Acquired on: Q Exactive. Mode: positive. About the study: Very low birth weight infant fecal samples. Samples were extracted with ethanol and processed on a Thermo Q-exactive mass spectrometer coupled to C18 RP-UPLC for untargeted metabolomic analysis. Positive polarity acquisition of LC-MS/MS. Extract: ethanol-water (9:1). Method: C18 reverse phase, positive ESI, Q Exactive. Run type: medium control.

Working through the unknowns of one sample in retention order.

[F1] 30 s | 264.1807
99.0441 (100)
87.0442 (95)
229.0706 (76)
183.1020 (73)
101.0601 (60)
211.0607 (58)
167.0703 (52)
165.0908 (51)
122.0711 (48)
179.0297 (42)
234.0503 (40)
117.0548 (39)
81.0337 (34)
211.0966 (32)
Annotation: Best ion formula, uncertain: C12H26NO5+. This ion alone may not settle the call. Confidence 0.81.
Peaks:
  m/z 183.1020 C10H15O3+
  m/z 165.0908 C10H13O2+
  m/z 117.0548 C5H9O3+
  m/z 101.0601 C5H9O2+
  m/z 99.0441 C5H7O2+
  m/z 87.0442 C4H7O2+
  m/z 81.0337 C5H5O+

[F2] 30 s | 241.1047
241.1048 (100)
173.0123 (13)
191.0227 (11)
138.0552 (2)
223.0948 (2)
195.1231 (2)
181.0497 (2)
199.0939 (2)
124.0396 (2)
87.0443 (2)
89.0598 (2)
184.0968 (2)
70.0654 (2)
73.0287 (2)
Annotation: Mass differences fit H2O to 223.0948, C2H2O to 199.0939. Small ions: 89.0598 C4H9O2+, 87.0443 C4H7O2+, 73.0287 C3H5O2+, 70.0654 C4H8N+.

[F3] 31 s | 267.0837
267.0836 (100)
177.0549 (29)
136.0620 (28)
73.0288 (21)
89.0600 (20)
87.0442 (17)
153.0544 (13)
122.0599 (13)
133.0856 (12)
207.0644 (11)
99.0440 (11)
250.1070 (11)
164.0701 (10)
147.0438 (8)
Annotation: Best ion formula, uncertain: C11H16NaO6+. This scan alone may not settle the call. Confidence 0.72.
Peaks:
  m/z 267.0836 C11H16NaO6+ (precursor)
  m/z 177.0549 C10H9O3+
  m/z 153.0544 C8H9O3+
  m/z 147.0438 C9H7O2+
  m/z 133.0856 C6H13O3+
  m/z 99.0440 C5H7O2+
  m/z 89.0600 C4H9O2+
  m/z 87.0442 C4H7O2+
  m/z 73.0288 C3H5O2+
